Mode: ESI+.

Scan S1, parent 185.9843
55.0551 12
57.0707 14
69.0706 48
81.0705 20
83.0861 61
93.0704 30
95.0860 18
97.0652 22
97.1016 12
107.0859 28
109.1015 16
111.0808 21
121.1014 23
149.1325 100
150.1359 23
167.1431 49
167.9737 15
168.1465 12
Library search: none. No formula scored well. Precursor loses H2O to 167.9737. It comes off at 13.3 min.

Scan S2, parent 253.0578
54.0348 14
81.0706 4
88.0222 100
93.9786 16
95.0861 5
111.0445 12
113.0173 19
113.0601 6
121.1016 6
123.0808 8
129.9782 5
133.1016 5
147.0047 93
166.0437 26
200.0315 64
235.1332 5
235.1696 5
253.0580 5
Fragment formulas: 200.0315 C7H10N3S2+, 166.0437 C7H8N3S+, 147.0047 C4H7N2S2+, 113.0173 C4H5N2S+, 93.9786 CH4NS2+, 88.0222 C3H6NS+. Ion C10H13N4S2+, likely [M+H]+ of C10H12N4S2; structure open. Confidence 0.80. It comes off at 12.9 min.

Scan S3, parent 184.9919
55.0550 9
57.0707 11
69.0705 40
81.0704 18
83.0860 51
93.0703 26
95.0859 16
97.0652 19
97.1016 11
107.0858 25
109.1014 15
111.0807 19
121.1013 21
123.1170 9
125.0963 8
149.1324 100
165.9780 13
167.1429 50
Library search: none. No formula scored well. It comes off at 13.3 min.

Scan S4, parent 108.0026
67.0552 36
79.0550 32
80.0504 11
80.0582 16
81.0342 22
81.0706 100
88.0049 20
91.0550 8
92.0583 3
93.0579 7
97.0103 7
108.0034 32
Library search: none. No formula scored well. It comes off at 13.1 min.

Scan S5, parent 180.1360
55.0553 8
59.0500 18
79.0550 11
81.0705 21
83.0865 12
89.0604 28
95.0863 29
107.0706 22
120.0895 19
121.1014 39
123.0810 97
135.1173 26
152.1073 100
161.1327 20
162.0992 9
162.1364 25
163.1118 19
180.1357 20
Ion formula C9H19NNaO+; adduct and structure open. Another ion of the same compound would help confirm this. It comes off at 14.4 min.

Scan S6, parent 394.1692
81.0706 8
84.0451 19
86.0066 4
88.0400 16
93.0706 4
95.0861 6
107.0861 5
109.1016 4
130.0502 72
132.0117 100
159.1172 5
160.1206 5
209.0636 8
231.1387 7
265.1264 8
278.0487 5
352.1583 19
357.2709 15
Ion formula probably C20H28NO5S+. Confidence 0.60. It comes off at 14.0 min.

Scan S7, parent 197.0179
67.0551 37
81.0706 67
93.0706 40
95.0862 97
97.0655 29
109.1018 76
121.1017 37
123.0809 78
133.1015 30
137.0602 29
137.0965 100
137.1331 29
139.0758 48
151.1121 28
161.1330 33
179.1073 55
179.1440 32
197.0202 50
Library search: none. No formula scored well. It comes off at 13.0 min.

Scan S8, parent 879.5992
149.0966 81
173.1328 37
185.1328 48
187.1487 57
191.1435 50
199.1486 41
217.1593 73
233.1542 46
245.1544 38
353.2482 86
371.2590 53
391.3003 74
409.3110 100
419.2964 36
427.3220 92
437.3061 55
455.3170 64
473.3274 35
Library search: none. No formula scored well. Low-mass fragments fit 173.1328 C13H17+. It comes off at 14.3 min.

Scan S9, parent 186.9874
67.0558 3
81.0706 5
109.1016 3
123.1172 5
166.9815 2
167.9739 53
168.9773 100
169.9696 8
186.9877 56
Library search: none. No formula scored well. Precursor loses H2O to 168.9773. It comes off at 13.1 min.

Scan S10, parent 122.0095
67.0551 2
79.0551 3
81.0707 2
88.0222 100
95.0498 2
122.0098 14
Tentatively Dimethyldithiocarbamic acid, CN(C)C(=S)S (C3H7NS2, [M+H]+). Likely class: Thioureas. Confidence 0.59. It comes off at 12.9 min.
Structure candidates for C3H7NS2 [M+H]+, most likely first: Dimethyldithiocarbamic acid, CN(C)C(=S)S, p=0.59 | 2-aminopropanedithioic acid, CC(N)C(=S)S, p=0.07 | not listed, p=0.34

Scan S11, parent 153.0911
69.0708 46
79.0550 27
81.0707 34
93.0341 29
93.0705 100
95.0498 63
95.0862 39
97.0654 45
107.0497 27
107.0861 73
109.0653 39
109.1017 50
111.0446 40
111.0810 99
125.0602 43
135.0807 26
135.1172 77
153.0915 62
Main product ions: 111.0810 C7H11O+, 109.1017 C8H13+, 107.0861 C8H11+, 95.0498 C6H7O+, 93.0705 C7H9+, 69.0708 C5H9+. Ion C9H13O2+, likely [M+H]+ of C9H12O2; structure open. Confidence 0.75. It comes off at 12.9 min.

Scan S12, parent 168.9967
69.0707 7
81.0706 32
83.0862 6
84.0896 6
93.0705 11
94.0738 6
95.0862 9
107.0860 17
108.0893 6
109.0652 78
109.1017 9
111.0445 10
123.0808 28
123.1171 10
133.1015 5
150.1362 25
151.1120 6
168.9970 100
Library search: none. No formula scored well. It comes off at 13.3 min.

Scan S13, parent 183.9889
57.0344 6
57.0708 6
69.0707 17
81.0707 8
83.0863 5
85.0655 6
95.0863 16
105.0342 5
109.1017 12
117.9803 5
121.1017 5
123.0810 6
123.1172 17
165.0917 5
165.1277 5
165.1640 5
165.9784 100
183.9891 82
Peaks explained: 165.9784 C7H4NS2+, 105.0342 C7H5O+. Ion formula probably C7H6NOS2+. Confidence 0.58. It comes off at 14.9 min.
Structure candidates for C7H5NOS2 [M+H]+, most likely first: 2-hydroxysulfanyl-1,3-benzothiazole, OSc1nc2ccccc2s1, p=0.42 | not listed, p=0.58

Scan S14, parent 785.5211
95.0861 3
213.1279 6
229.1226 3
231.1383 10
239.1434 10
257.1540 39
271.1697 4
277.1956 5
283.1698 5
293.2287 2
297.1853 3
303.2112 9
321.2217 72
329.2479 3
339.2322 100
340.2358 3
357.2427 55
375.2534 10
Main product ions: 357.2427 C23H33O3+, 339.2322 C23H31O2+, 321.2217 C23H29O+, 257.1540 C17H21O2+. Ion formula probably C46H73O10+. Likely class: Steroids and steroid derivatives. Confidence 0.77. It comes off at 12.7 min.
Structure candidates for C23H36O5 [2M+H]+, most likely first: CC(CC(=O)O)C1CCC2C3C(=O)CC4CC(O)CCC4(C)C3CC(O)C12C, p=0.30 | 20,22-dihydrodigoxigenin, CC12CCC(O)CC1CCC1C2CC(O)C2(C)C(C3COC(=O)C3)CCC12O, p=0.14 | CC12CCC(O)CC1CC(=O)C1C2CC(O)C2(C)C(CCCC(=O)O)CCC12, p=0.04 | not listed, p=0.52

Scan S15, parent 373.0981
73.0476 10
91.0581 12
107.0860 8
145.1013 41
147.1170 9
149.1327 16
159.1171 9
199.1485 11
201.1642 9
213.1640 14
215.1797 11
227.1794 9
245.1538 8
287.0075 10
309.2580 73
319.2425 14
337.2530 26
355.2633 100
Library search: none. No formula scored well. Low-mass fragments fit 159.1171 C12H15+, 149.1327 C11H17+, 147.1170 C11H15+, 145.1013 C11H13+, 107.0860 C8H11+. It comes off at 15.4 min.

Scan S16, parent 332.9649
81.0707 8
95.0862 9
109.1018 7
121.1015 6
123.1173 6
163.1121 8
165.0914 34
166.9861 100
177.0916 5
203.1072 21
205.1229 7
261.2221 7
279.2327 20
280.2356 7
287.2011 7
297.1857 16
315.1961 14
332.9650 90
The ion at 166.9861 would be the monomer if this is a proton-bound dimer. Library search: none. No formula scored well. Low-mass fragments fit 123.1173 C9H15+, 121.1015 C9H13+, 109.1018 C8H13+, 95.0862 C7H11+, 81.0707 C6H9+. It comes off at 15.1 min.

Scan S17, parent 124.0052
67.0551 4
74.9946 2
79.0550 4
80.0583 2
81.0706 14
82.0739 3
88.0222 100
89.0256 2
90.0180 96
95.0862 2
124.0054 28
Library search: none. No formula scored well. Precursor loses H2S to 90.0180. It comes off at 13.0 min.

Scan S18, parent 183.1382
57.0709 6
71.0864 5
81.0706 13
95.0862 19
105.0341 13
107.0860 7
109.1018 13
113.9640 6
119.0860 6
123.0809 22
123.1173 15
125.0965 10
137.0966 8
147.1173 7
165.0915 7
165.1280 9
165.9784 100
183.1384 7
Fragments: 125.0965 C8H13O+, 123.1173 C9H15+, 123.0809 C8H11O+, 109.1018 C8H13+, 95.0862 C7H11+, 81.0706 C6H9+. Ion C11H19O2+, likely [M+H]+ of C11H18O2; structure open. Much of the strong signal is not assigned to this ion. It comes off at 14.0 min.

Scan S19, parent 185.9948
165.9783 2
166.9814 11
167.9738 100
Reads as inorganic or metal-containing ion. Confidence 0.65. It comes off at 13.1 min.

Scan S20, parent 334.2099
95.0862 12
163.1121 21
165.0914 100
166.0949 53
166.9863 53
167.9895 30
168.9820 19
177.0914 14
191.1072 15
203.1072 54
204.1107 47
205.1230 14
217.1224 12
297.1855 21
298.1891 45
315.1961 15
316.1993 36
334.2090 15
Ion formula C20H29O4+; adduct and structure open. The selected precursor is its M+1 isotope peak. It comes off at 15.0 min.

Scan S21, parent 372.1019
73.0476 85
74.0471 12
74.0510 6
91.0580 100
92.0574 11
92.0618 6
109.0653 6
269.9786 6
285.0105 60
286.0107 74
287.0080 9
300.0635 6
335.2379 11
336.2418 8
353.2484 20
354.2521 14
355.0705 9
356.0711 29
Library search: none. No formula scored well. Low-mass fragments fit 109.0653 C7H9O+. It comes off at 14.3 min.

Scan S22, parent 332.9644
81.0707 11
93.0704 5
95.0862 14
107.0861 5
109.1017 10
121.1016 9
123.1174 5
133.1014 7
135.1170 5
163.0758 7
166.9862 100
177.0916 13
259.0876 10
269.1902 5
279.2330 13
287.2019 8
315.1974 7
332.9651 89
The ion at 166.9862 would be the monomer if this is a proton-bound dimer. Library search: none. No formula scored well. Low-mass fragments fit 121.1016 C9H13+, 109.1017 C8H13+, 107.0861 C8H11+, 95.0862 C7H11+, 81.0707 C6H9+. It comes off at 14.6 min.

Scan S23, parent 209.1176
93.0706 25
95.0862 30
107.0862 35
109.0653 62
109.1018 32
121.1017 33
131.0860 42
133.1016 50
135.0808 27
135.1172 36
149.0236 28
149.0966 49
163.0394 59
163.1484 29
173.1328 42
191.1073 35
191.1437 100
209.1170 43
Fragments: 149.0966 C10H13O+, 133.1016 C10H13+, 131.0860 C10H11+, 109.0653 C7H9O+. Ion formula C12H17O3+; adduct and structure open. Confidence 0.99. It comes off at 14.3 min.

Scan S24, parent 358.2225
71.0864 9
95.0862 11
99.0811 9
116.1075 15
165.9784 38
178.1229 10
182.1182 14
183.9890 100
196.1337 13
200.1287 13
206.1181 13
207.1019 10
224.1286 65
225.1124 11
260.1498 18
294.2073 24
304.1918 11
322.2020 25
Fragments: 322.2020 C18H28NO4+, 294.2073 C17H28NO3+, 260.1498 C12H22NO5+, 224.1286 C12H18NO3+. Ion formula C18H32NO6+; adduct and structure open. Confidence 0.96. It comes off at 13.1 min.

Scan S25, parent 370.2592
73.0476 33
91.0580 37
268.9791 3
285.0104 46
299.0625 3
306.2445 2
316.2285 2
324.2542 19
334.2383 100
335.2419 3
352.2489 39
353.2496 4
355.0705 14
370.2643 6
Ion formula C20H36NO5+; adduct and structure open. A better scan would help confirm this. Confidence 0.98. It comes off at 12.8 min.

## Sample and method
Species: Mus musculus
MS platform: Q-Exactive
Study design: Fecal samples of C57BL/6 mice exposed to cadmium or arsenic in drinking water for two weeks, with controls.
Strain: C57BL/6
Medium: drinking water
Material: feces
Time: 2 weeks exposure
Method: nanoLC Q-Exactive positive DDA
Data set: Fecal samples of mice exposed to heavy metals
